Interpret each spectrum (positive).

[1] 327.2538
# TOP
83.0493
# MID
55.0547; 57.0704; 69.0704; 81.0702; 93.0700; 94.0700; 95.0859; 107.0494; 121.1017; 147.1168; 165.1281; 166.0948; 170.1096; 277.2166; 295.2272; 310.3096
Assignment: Ion formula probably C19H35O4+. Estimated probability 0.83. RT = 12.0 min.
Peak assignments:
m/z 55.0547 C4H7+
m/z 57.0704 C4H9+
m/z 69.0704 C5H9+
m/z 81.0702 C6H9+
m/z 83.0493 C5H7O+
m/z 93.0700 C7H9+
m/z 95.0859 C7H11+
m/z 107.0494 C7H7O+
m/z 121.1017 C9H13+
m/z 147.1168 C11H15+
m/z 165.1281 C11H17O+
m/z 277.2166 C18H29O2+
m/z 295.2272 C18H31O3+

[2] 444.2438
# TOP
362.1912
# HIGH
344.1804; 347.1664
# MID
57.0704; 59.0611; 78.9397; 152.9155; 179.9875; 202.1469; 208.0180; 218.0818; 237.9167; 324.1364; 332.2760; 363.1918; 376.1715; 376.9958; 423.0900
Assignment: Fragments with one fitting formula: 59.0611 C2H7N2+, 57.0704 C4H9+. Formula: undetermined. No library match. RT = 11.8 min

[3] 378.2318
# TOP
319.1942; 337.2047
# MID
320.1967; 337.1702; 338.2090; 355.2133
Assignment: Candidate ion formulas, none certain: C18H36NO5S+, score 0.30. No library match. RT = 12.5 min

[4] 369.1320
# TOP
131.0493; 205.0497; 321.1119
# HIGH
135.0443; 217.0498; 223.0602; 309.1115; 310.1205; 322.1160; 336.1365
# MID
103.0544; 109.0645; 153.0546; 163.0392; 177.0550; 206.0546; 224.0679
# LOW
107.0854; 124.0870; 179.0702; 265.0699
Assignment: Ion formula probably C21H21O6+. Estimated probability 0.53. RT = 12.2 min.
Peak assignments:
m/z 103.0544 C8H7+
m/z 109.0645 C7H9O+
m/z 131.0493 C9H7O+
m/z 135.0443 C8H7O2+
m/z 153.0546 C8H9O3+
m/z 163.0392 C9H7O3+
m/z 177.0550 C10H9O3+
m/z 205.0497 C11H9O4+
m/z 217.0498 C12H9O4+
m/z 223.0602 C11H11O5+
m/z 309.1115 C19H17O4+
m/z 310.1205 C19H18O4+•
m/z 321.1119 C20H17O4+

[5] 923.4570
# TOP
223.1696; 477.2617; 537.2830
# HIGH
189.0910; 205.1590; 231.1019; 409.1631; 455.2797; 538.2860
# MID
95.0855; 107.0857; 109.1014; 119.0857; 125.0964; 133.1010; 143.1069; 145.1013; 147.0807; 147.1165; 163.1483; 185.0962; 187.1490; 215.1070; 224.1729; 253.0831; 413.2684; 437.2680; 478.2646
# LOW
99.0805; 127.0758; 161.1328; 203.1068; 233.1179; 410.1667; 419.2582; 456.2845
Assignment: Fragments with one fitting formula: 163.1483 C12H19+, 147.1165 C11H15+, 143.1069 C8H15O2+, 125.0964 C8H13O+, 119.0857 C9H11+, 109.1014 C8H13+, 107.0857 C8H11+, 95.0855 C7H11+. Formula: undetermined. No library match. RT = 12.4 min

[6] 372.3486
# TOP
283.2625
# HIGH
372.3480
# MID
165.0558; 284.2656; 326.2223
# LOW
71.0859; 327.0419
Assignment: Likely 2-hexadecanoyloxyethyl-(2-hydroxyethyl)-dimethylazanium, CCCCCCCCCCCCCCCC(=O)OCC[N+](C)(C)CCO or a close isomer (C22H46NO3, [M]+). Estimated probability 0.79. RT = 12.0 min.
Possible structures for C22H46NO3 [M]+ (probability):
2-hexadecanoyloxyethyl-(2-hydroxyethyl)-dimethylazanium, CCCCCCCCCCCCCCCC(=O)OCC[N+](C)(C)CCO 0.79
other 0.21
Peak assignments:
m/z 283.2625 C18H35O2+
m/z 372.3480 C22H46NO3+ (precursor)

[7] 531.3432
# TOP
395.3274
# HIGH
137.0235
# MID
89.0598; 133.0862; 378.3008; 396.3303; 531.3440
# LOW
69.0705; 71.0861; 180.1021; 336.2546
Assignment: Candidate ion formulas, none certain: C30H47N2O6+, score 0.72. Assuming C30H47N2O6+: assigned ions: 395.3274 C23H43N2O3+, 378.3008 C23H40NO3+, 137.0235 C7H5O3+. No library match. RT = 12.2 min

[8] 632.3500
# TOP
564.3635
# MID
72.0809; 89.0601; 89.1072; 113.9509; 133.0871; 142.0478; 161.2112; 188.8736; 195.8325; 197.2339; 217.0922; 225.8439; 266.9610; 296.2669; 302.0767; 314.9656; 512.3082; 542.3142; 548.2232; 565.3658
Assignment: Fragments with one fitting formula: 89.1072 C4H13N2+, 89.0601 C4H9O2+, 72.0809 C4H10N+. Formula: undetermined. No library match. RT = 12.0 min

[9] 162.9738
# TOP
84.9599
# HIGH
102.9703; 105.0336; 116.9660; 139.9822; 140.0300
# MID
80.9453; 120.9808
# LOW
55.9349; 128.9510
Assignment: Reads as inorganic or metal-containing ion. Estimated probability 0.80. RT = 12.2 min

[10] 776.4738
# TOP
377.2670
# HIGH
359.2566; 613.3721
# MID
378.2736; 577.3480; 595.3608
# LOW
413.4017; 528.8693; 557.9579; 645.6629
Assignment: Ion formula probably C37H71NNaO14+. Another ion of the same compound would help confirm this. Estimated probability 0.54. RT = 11.9 min.
Peak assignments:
m/z 359.2566 C21H36NaO3+
m/z 377.2670 C21H38NaO4+

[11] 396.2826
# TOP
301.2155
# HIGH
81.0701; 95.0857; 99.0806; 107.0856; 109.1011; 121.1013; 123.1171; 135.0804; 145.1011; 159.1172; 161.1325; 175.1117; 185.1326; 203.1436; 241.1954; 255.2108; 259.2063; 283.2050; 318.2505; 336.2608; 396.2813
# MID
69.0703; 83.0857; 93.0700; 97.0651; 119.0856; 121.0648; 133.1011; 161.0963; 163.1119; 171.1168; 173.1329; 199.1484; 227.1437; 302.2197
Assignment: Losses from the precursor: C2H4O2 to 336.2608. Fragments with one fitting formula: 173.1329 C13H17+, 171.1168 C13H15+, 163.1119 C11H15O+, 161.1325 C12H17+, 159.1172 C12H15+, 145.1011 C11H13+, 133.1011 C10H13+, 123.1171 C9H15+, 121.1013 C9H13+, 121.0648 C8H9O+, 119.0856 C9H11+, 109.1011 C8H13+, 107.0856 C8H11+, 99.0806 C6H11O+, 97.0651 C6H9O+, 95.0857 C7H11+, 93.0700 C7H9+, 83.0857 C6H11+, 81.0701 C6H9+, 69.0703 C5H9+. Formula: undetermined. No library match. RT = 12.0 min

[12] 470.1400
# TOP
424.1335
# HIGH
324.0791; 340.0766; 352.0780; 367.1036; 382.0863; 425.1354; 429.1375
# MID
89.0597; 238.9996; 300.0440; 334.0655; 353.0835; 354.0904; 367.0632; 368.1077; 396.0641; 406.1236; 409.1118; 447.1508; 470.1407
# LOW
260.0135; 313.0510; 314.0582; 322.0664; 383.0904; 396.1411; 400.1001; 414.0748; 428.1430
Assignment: Losses from the precursor: CH2O2 to 424.1335, CH2O2 + H2O to 406.1236. Candidate ion formulas, none certain: C23H24N3O6S+, score 0.08. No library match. RT = 12.3 min

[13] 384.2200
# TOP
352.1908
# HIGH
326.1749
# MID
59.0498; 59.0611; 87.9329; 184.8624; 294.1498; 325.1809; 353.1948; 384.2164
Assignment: Fragments with one fitting formula: 59.0611 C2H7N2+, 59.0498 C3H7O+. Formula: undetermined. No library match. RT = 12.2 min

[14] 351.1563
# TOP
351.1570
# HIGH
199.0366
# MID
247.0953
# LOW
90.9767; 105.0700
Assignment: Ion formula probably C20H24NaO4+. Estimated probability 0.79. RT = 12.3 min.
Peak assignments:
m/z 199.0366 C10H8NaO3+
m/z 247.0953 C12H16NaO4+
m/z 351.1570 C20H24NaO4+ (precursor)

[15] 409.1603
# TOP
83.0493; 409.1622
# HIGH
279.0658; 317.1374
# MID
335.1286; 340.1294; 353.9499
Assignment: Likely formula C22H26O6 ([M+Na]+, ion C22H26NaO6+). Another ion of the same compound would help confirm this. Estimated probability 0.72. RT = 11.8 min.
Peak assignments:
m/z 83.0493 C5H7O+
m/z 335.1286 C21H19O4+
m/z 409.1622 C22H26NaO6+ (precursor)

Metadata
Mass spectrometer: Q-Exactive plus
Run details: method: MS1 resolution 17K, TOP4; material: NIH standard mixture; dose: concentration level 1; run type: standard
Title: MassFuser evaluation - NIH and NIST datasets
